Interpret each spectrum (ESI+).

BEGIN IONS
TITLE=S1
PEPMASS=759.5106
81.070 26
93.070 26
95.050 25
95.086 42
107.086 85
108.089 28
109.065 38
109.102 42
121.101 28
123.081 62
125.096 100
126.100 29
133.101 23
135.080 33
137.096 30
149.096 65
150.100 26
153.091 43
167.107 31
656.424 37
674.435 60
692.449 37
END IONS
Small ions: 149.096 C10H13O+, 137.096 C9H13O+, 135.080 C9H11O+, 133.101 C10H13+, 125.096 C8H13O+, 123.081 C8H11O+, 121.101 C9H13+, 109.102 C8H13+, 109.065 C7H9O+, 107.086 C8H11+, 95.086 C7H11+, 95.050 C6H7O+, 93.070 C7H9+, 81.070 C6H9+. tR 13.9 min.

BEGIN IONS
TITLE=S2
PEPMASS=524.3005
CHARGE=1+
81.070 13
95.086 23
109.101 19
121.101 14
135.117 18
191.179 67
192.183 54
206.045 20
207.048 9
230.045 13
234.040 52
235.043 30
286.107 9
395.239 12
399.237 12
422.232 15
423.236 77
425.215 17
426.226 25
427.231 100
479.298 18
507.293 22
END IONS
Small ions: 135.117 C10H15+, 121.101 C9H13+, 109.101 C8H13+, 95.086 C7H11+, 81.070 C6H9+. tR 13.9 min.

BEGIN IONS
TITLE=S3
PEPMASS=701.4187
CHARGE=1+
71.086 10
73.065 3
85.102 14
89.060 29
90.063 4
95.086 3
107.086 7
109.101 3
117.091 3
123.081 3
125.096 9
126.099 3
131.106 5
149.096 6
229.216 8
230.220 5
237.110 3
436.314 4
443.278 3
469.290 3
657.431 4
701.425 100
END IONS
Losses from the precursor: CO2 to 657.431. Small ions: 149.096 C10H13O+, 131.106 C7H15O2+, 125.096 C8H13O+, 123.081 C8H11O+, 117.091 C6H13O2+, 109.101 C8H13+, 107.086 C8H11+, 95.086 C7H11+, 89.060 C4H9O2+, 85.102 C6H13+, 73.065 C4H9O+, 71.086 C5H11+. Often a marker: 89.060 (polyethylene glycol unit); isomers are possible. Formula candidates: C47H57O5+, score 0.17. tR 14.0 min.

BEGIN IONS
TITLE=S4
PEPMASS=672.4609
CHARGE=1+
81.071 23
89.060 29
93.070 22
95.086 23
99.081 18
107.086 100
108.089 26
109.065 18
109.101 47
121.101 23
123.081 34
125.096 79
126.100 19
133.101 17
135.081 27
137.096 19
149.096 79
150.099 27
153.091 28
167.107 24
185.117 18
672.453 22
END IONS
Small ions: 149.096 C10H13O+, 137.096 C9H13O+, 135.081 C9H11O+, 133.101 C10H13+, 125.096 C8H13O+, 123.081 C8H11O+, 121.101 C9H13+, 109.101 C8H13+, 109.065 C7H9O+, 107.086 C8H11+, 99.081 C6H11O+, 95.086 C7H11+, 93.070 C7H9+, 89.060 C4H9O2+, 81.071 C6H9+. Often a marker: 89.060 (polyethylene glycol unit); isomers are possible. Formula candidates: C36H67NO8P+, score 0.29. tR 14.0 min.

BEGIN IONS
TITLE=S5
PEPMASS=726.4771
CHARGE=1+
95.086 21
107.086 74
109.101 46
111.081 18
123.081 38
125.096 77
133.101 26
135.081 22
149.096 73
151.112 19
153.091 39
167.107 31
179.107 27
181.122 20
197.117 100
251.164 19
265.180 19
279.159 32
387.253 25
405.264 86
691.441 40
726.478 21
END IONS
Losses from the precursor: H2O + NH3 to 691.441. Small ions: 151.112 C10H15O+, 149.096 C10H13O+, 135.081 C9H11O+, 133.101 C10H13+, 125.096 C8H13O+, 123.081 C8H11O+, 111.081 C7H11O+, 109.101 C8H13+, 107.086 C8H11+, 95.086 C7H11+. Formula candidates: C39H68NO11+, score 0.35. tR 14.0 min.

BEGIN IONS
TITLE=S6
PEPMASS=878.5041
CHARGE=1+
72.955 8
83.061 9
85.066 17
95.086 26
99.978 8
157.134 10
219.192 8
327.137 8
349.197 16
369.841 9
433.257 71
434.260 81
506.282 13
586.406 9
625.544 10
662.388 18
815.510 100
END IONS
Small ions: 157.134 C8H17N2O+, 95.086 C7H11+, 83.061 C4H7N2+. tR 14.0 min.

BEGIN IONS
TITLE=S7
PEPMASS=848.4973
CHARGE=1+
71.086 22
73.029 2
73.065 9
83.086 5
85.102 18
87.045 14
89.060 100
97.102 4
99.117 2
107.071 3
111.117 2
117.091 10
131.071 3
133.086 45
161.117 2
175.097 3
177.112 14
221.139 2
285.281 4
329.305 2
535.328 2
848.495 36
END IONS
Small ions: 133.086 C6H13O3+, 117.091 C6H13O2+, 89.060 C4H9O2+, 87.045 C4H7O2+, 85.102 C6H13+. Often a marker: 133.086 (polyethylene glycol unit), 89.060 (polyethylene glycol unit); isomers are possible. tR 14.1 min.

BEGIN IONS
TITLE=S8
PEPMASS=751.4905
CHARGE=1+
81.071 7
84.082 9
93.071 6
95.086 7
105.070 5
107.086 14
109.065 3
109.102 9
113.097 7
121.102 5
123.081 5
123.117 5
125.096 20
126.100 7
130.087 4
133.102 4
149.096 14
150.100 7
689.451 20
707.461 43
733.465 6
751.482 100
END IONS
Small ions: 133.102 C10H13+, 130.087 C6H12NO2+, 125.096 C8H13O+, 123.117 C9H15+, 123.081 C8H11O+, 121.102 C9H13+, 113.097 C7H13O+, 109.102 C8H13+, 109.065 C7H9O+, 107.086 C8H11+, 105.070 C8H9+, 95.086 C7H11+, 81.071 C6H9+. tR 14.2 min.

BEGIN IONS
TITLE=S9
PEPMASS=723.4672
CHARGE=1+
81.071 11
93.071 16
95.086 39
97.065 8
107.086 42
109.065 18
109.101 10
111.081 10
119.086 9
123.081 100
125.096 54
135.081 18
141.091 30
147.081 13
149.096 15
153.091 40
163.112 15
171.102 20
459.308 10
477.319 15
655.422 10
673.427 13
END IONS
Ion formula probably C40H67O11+. tR 14.3 min.
Peak assignments: 81.071 C6H9+ | 93.071 C7H9+ | 95.086 C7H11+ | 97.065 C6H9O+ | 107.086 C8H11+ | 109.065 C7H9O+ | 109.101 C8H13+ | 111.081 C7H11O+ | 119.086 C9H11+ | 123.081 C8H11O+ | 125.096 C8H13O+ | 135.081 C9H11O+ | 141.091 C8H13O2+ | 147.081 C10H11O+ | 149.096 C10H13O+ | 153.091 C9H13O2+ | 163.112 C11H15O+ | 171.102 C9H15O3+ | 655.422 C39H59O8+ (loss of CH8O3)

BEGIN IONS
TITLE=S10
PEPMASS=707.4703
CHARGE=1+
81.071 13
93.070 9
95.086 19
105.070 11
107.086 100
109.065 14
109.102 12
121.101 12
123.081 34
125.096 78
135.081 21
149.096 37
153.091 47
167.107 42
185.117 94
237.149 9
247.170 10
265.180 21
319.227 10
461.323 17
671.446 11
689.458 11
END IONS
Likely formula C40H66O10 ([M+H]+, ion C40H67O10+). tR 14.4 min.
Peak assignments: 81.071 C6H9+ | 93.070 C7H9+ | 95.086 C7H11+ | 105.070 C8H9+ | 107.086 C8H11+ | 109.065 C7H9O+ | 109.102 C8H13+ | 121.101 C9H13+ | 123.081 C8H11O+ | 125.096 C8H13O+ | 135.081 C9H11O+ | 149.096 C10H13O+ | 153.091 C9H13O2+ | 167.107 C10H15O2+ | 185.117 C10H17O3+ | 237.149 C14H21O3+ | 247.170 C16H23O2+ | 265.180 C16H25O3+ | 319.227 C20H31O3+
Chance of each structure: Nigericin, COC1CC(CC2CCC(C)C(C(C)C(=O)O)O2)OC2(OC(C)(C3CCC(C)(C4OC(C5OC(O)(CO)C(C)CC5C)CC4C)O3)CC2C)C1C as [M+H-H2O]+ 0.16 | COC1CC(CC2CCC(C)C(C(C)C(=O)O)O2)OC2(OC(C)(C3CCC(C)(C4OC(C5OC(C=O)C(C)CC5C)CC4C)O3)CC2C)C1C as [M+H]+ 0.05 | COC(=O)C(C)C1OC(CC2CC(O)C(C)C3(O2)OC(C)(C2CCC(C)(C4OC(C5OC(C=O)C(C)CC5C)CC4C)O2)CC3C)CCC1C as [M+H]+ (in silico) 0.04 | none of these 0.75

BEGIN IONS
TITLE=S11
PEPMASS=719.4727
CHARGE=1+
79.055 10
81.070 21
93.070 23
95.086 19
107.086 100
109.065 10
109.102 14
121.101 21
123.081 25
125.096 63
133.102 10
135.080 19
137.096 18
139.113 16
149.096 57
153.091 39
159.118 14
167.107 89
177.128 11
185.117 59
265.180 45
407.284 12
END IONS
Ion formula probably C41H67O10+. tR 14.4 min.
Peak assignments: 79.055 C6H7+ | 81.070 C6H9+ | 93.070 C7H9+ | 95.086 C7H11+ | 107.086 C8H11+ | 109.065 C7H9O+ | 109.102 C8H13+ | 121.101 C9H13+ | 123.081 C8H11O+ | 125.096 C8H13O+ | 133.102 C10H13+ | 135.080 C9H11O+ | 137.096 C9H13O+ | 139.113 C9H15O+ | 149.096 C10H13O+ | 153.091 C9H13O2+ | 159.118 C12H15+ | 167.107 C10H15O2+ | 177.128 C12H17O+ | 185.117 C10H17O3+ | 265.180 C16H25O3+

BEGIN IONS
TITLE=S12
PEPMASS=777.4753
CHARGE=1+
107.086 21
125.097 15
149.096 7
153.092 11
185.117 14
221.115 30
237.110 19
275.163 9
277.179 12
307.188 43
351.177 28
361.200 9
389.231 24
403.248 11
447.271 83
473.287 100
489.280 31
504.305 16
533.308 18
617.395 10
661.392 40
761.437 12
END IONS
Likely formula C41H70O12 ([M+Na]+, ion C41H70NaO12+). tR 14.5 min.
Peak assignments: 107.086 C8H11+ | 125.097 C8H13O+ | 149.096 C10H13O+ | 153.092 C9H13O2+ | 185.117 C10H17O3+ | 221.115 C11H18NaO3+ | 237.110 C11H18NaO4+ | 275.163 C15H24NaO3+ | 277.179 C15H26NaO3+ | 307.188 C16H28NaO4+ | 361.200 C19H30NaO5+ | 389.231 C21H34NaO5+ | 447.271 C24H40NaO6+ | 473.287 C26H42NaO6+ | 504.305 C27H45NaO7+• | 533.308 C28H46NaO8+ | 661.392 C35H58NaO10+

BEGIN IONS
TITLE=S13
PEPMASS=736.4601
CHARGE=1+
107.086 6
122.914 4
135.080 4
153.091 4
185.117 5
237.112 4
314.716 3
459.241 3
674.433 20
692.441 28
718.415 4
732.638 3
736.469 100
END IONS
Small ions: 153.091 C9H13O2+, 107.086 C8H11+. tR 14.5 min.

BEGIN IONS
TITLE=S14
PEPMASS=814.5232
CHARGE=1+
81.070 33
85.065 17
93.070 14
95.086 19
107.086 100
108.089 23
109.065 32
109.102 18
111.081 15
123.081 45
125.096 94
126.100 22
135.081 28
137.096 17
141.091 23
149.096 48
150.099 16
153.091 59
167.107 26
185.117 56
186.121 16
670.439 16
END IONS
Small ions: 149.096 C10H13O+, 141.091 C8H13O2+, 137.096 C9H13O+, 135.081 C9H11O+, 125.096 C8H13O+, 123.081 C8H11O+, 111.081 C7H11O+, 109.102 C8H13+, 109.065 C7H9O+, 107.086 C8H11+, 95.086 C7H11+, 93.070 C7H9+, 85.065 C5H9O+, 81.070 C6H9+. tR 14.6 min.

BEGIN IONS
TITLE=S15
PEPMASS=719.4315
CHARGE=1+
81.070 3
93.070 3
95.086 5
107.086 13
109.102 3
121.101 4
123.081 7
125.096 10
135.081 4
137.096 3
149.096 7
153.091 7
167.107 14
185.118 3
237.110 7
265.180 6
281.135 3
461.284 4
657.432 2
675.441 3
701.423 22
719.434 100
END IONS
Ion formula probably C38H64NaO11+. Another ion of the same compound would help confirm this. tR 14.6 min.
Peak assignments: 81.070 C6H9+ | 93.070 C7H9+ | 95.086 C7H11+ | 107.086 C8H11+ | 109.102 C8H13+ | 121.101 C9H13+ | 123.081 C8H11O+ | 125.096 C8H13O+ | 135.081 C9H11O+ | 137.096 C9H13O+ | 149.096 C10H13O+ | 153.091 C9H13O2+ | 167.107 C10H15O2+ | 185.118 C10H17O3+ | 237.110 C11H18NaO4+ | 265.180 C16H25O3+ | 701.423 C38H62NaO10+ (loss of H2O) | 719.434 C38H64NaO11+ precursor

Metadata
Organism or sample type: Streptomyces sp. 11-1-2
Mass spectrometer: Q Exactive
Preparation in this study: Agar plate cultures extracted with ethyl acetate, dried, redissolved in methanol; Vanquish UHPLC, C18 column, water/acetonitrile with formic acid gradient, Q Exactive Orbitrap, mixed polarity mode.
Sample metadata: material: agar culture ethyl acetate extract; genotype: wild type; strain: 11-1-2; time: 14 days; medium: modified maltose-yeast extract-malt extract agar
Study: Metabolomics of plant pathogen Streptomyces sp. 11-1-2
